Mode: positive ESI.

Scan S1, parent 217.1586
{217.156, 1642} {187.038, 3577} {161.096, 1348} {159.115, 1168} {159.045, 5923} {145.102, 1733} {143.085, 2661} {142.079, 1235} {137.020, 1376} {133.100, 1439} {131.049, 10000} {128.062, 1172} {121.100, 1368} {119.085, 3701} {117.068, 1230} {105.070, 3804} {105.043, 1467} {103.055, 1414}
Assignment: Ion formula probably C15H21O+. (p = 0.89). It comes off at 6.4 min.
Annotated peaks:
103.055 C8H7+ loss of C7H14O
105.070 C8H9+ loss of C7H12O
119.085 C9H11+ loss of C6H10O
128.062 C10H8+•
131.049 C9H7O+ loss of C6H14
133.100 C10H13+ loss of C5H8O
143.085 C11H11+ loss of C4H10O
145.102 C11H13+ loss of C4H8O
161.096 C11H13O+ loss of C4H8
217.156 precursor

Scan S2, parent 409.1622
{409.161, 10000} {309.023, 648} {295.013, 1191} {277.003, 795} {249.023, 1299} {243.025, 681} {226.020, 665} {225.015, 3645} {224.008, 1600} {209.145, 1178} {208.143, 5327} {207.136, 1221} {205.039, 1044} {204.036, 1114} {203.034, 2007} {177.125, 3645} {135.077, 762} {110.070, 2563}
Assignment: Ion formula C22H26NaO6+; adduct and structure open. (p = 1.00). It comes off at 6.3 min.
Annotated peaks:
135.077 C7H12NaO+
177.125 C10H18NaO+
203.034 C11H7O4+
207.136 C11H20NaO2+
225.015 C11H6NaO4+ loss of C11H20O2
409.161 precursor

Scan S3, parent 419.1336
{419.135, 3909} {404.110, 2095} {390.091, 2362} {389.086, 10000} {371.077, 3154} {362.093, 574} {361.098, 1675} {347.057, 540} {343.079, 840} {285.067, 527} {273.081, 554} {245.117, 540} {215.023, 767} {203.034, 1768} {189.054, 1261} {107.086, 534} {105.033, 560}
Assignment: [M+H]+ of C21H22O9; a weak lead is 7-Hydroxy-3,3',4',5,6,8-hexamethoxyflavone, COc1ccc(-c2oc3c(OC)c(O)c(OC)c(OC)c3c(=O)c2OC)cc1OC or something close to it. (p = 0.52). It comes off at 6.5 min.
Annotated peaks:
105.033 C7H5O+
107.086 C8H11+
189.054 C11H9O3+
203.034 C11H7O4+
245.117 C15H17O3+ loss of C6H6O6
371.077 C19H15O8+ loss of C2H8O
389.086 C19H17O9+ loss of C2H6
404.110 C20H20O9+•
419.135 precursor
Candidates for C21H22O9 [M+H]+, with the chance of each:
0.30 COc1ccc(-c2oc3c(OC)c(OC)c(OC)c(O)c3c(=O)c2OC)cc1OC
0.07 Natsudaidain, COc1ccc(-c2oc3c(OC)c(OC)c(OC)c(OC)c3c(=O)c2O)cc1OC
0.05 7-Hydroxy-3,3',4',5,6,8-hexamethoxyflavone, COc1ccc(-c2oc3c(OC)c(O)c(OC)c(OC)c3c(=O)c2OC)cc1OC
0.03 Gardenin A, COc1cc(-c2cc(=O)c3c(O)c(OC)c(OC)c(OC)c3o2)cc(OC)c1OC
0.55 none of these

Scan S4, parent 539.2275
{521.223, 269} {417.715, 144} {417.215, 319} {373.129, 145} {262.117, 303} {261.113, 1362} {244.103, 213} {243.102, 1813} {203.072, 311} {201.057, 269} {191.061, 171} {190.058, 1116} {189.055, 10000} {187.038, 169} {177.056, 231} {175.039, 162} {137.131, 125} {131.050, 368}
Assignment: Ion formula probably C30H35O9+. (p = 0.59). It comes off at 6.0 min.
Annotated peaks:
189.055 C11H9O3+
243.102 C15H15O3+
Candidates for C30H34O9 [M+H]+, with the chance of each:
0.11 COc1ccc2ccc(=O)oc2c1CC(OC(Cc1c(OC)ccc2ccc(=O)oc12)C(C)(C)O)C(C)(C)O (in silico)
0.06 COc1ccc2c(c1CC(O)C(C)(C)O)OC1(C=C2)OC(Cc2c(OC)ccc3ccc(=O)oc23)C(C)(C)O1
0.83 none of these

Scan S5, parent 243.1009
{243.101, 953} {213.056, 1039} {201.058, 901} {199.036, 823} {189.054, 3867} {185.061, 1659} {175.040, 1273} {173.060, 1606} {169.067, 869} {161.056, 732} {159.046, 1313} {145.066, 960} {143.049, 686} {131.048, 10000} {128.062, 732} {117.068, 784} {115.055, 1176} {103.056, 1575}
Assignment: Ion formula C15H15O3+; adduct and structure open. Likely class: Coumarins and derivatives. This scan alone may not settle the call. (p = 0.95). It comes off at 6.4 min.
Annotated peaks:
131.048 C9H7O+ loss of C6H8O2
143.049 C10H7O+ loss of C5H8O2
173.060 C11H9O2+ loss of C4H6O
189.054 C11H9O3+ loss of C4H6
243.101 precursor

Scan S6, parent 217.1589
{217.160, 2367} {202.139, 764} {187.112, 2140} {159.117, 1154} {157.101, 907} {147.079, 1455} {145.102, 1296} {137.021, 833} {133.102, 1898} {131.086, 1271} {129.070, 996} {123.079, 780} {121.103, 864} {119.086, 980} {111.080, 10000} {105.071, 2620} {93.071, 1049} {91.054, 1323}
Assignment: C15H21O+; most likely C15H20O as [M+H]+. No structure assigned. (p = 0.88). It comes off at 6.5 min.
Annotated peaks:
91.054 C7H7+ loss of C8H14O
93.071 C7H9+ loss of C8H12O
105.071 C8H9+ loss of C7H12O
111.080 C7H11O+ loss of C8H10
119.086 C9H11+ loss of C6H10O
129.070 C10H9+ loss of C5H12O
131.086 C10H11+ loss of C5H10O
133.102 C10H13+ loss of C5H8O
145.102 C11H13+ loss of C4H8O
157.101 C12H13+ loss of C3H8O
159.117 C12H15+ loss of C3H6O
187.112 C13H15O+ loss of C2H6
217.160 precursor
Candidates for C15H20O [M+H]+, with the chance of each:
0.11 CC1=C2C=C(C(C)C)C=CC2(C)CCC1=O (in silico)
0.03 CC(C)=C1C=CC2=CC(=O)CC(C)C2(C)C1
0.86 none of these

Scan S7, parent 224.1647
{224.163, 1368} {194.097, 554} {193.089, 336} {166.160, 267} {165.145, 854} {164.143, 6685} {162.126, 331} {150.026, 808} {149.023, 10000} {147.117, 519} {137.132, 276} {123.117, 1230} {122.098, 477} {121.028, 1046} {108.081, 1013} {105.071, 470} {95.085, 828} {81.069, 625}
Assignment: C13H22NO2+; most likely C13H21NO2 as [M+H]+. No structure assigned. It comes off at 5.7 min.

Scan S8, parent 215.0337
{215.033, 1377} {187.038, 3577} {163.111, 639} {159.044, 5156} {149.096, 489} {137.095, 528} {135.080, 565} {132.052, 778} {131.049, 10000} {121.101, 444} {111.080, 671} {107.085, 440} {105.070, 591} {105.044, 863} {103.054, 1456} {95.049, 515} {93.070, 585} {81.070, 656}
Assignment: C12H7O4+; most likely C12H6O4 as [M+H]+. No structure assigned. This scan alone may not settle the call. (p = 0.77). It comes off at 6.7 min.
Annotated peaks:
131.049 C9H7O+ loss of C3O3
159.044 C10H7O2+ loss of C2O2
187.038 C11H7O3+ loss of CO
215.033 precursor
Candidates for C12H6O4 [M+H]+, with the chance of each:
0.11 pyrano[3,2-h]chromene-2,9-dione, O=c1ccc2ccc3ccc(=O)oc3c2o1
0.10 7-oxofuro[3,2-g]chromene-2-carbaldehyde, O=Cc1cc2cc3ccc(=O)oc3cc2o1
0.79 none of these

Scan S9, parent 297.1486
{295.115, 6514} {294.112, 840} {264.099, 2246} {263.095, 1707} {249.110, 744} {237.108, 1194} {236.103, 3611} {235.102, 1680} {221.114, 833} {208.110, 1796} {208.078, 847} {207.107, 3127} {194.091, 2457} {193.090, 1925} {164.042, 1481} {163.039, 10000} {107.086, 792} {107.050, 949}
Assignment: Ion formula probably C19H21O3+. Some main peaks are unassigned, so the spectrum may be mixed. It comes off at 6.0 min.

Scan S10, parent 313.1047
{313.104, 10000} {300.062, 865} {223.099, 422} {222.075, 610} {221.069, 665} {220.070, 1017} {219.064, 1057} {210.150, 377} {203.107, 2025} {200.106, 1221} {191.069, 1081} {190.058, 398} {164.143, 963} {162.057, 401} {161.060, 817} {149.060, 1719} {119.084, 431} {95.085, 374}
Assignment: Ion formula C16H18NaO5+; adduct and structure open. This scan alone may not settle the call. It comes off at 5.6 min.

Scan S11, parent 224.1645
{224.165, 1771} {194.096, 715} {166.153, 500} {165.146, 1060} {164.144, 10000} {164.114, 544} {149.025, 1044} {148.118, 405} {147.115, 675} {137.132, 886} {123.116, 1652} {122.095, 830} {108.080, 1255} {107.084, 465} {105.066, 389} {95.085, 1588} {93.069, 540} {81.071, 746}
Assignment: C13H22NO2+; most likely C13H21NO2 as [M+H]+. No structure assigned. This scan alone may not settle the call. (p = 0.78). It comes off at 5.7 min.
Annotated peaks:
81.071 C6H9+ loss of C7H13NO2
93.069 C7H9+ loss of C6H13NO2
95.085 C7H11+ loss of C6H11NO2
107.084 C8H11+ loss of C5H11NO2
123.116 C9H15+ loss of C4H7NO2
137.132 C10H17+ loss of C3H5NO2
164.144 C11H18N+ loss of C2H4O2
224.165 precursor

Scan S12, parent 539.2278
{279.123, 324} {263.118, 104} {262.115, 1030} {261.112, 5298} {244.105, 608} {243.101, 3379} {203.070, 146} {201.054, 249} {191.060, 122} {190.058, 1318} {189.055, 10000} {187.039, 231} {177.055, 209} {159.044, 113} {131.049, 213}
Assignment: Ion formula probably C30H35O9+. (p = 0.59). It comes off at 6.2 min.
Annotated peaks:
189.055 C11H9O3+
243.101 C15H15O3+
261.112 C15H17O4+
Candidates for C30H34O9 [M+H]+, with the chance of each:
0.11 COc1ccc2ccc(=O)oc2c1CC(OC(Cc1c(OC)ccc2ccc(=O)oc12)C(C)(C)O)C(C)(C)O (in silico)
0.06 COc1ccc2c(c1CC(O)C(C)(C)O)OC1(C=C2)OC(Cc2c(OC)ccc3ccc(=O)oc23)C(C)(C)O1
0.83 none of these

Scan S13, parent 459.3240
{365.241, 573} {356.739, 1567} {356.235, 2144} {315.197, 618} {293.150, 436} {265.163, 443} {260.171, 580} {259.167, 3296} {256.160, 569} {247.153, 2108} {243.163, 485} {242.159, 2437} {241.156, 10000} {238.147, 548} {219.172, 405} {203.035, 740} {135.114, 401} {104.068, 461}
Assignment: Ion formula C30H44NaO2+; adduct and structure open. This ion alone may not settle the call. It comes off at 6.7 min.

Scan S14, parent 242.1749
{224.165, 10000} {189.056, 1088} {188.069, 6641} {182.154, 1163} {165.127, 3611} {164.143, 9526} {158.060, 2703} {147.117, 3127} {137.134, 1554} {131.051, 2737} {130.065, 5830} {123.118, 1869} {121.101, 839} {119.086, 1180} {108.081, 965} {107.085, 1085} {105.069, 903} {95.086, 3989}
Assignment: C13H24NO3+; most likely C13H23NO3 as [M+H]+. No structure assigned. (p = 0.73). It comes off at 5.8 min.
Annotated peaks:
95.086 C7H11+ loss of C6H13NO3
105.069 C8H9+ loss of C5H15NO3
107.085 C8H11+ loss of C5H13NO3
108.081 C7H10N+ loss of C6H14O3
119.086 C9H11+ loss of C4H13NO3
121.101 C9H13+ loss of C4H11NO3
130.065 C9H8N+ loss of C4H16O3
147.117 C11H15+ loss of C2H9NO3
164.143 C11H18N+ loss of C2H6O3
165.127 C11H17O+ loss of C2H7NO2
182.154 C11H20NO+ loss of C2H4O2

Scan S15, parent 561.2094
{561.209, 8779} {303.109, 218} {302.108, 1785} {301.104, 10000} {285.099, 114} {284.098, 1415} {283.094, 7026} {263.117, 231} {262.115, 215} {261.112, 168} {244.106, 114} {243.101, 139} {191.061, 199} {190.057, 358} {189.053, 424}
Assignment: C30H34NaO9+; most likely C30H34O9 as [M+Na]+. No structure assigned. (p = 0.83). It comes off at 6.3 min.
Annotated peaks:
283.094 C15H16NaO4+
301.104 C15H18NaO5+
561.209 precursor
Candidates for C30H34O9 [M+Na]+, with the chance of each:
0.22 COc1ccc2c(c1CC(O)C(C)(C)O)OC1(C=C2)OC(Cc2c(OC)ccc3ccc(=O)oc23)C(C)(C)O1
0.07 COc1ccc2ccc(=O)oc2c1CC(OC(Cc1c(OC)ccc2ccc(=O)oc12)C(C)(C)O)C(C)(C)O (in silico)
0.06 C=C(C(=O)OC1CC(=O)C(C2OC(=O)C(=C)C2CCC(C)=O)=C1C)C(C=C1C(=O)C=CC1(C)O)CCC(C)=O
0.65 none of these

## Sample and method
Source given for the study: food metagenome
Instrument: maXis
Method: dilution 1x
Extract: ethanol
Study: GFOP - Food - Plate16 fruit/veg
Tags: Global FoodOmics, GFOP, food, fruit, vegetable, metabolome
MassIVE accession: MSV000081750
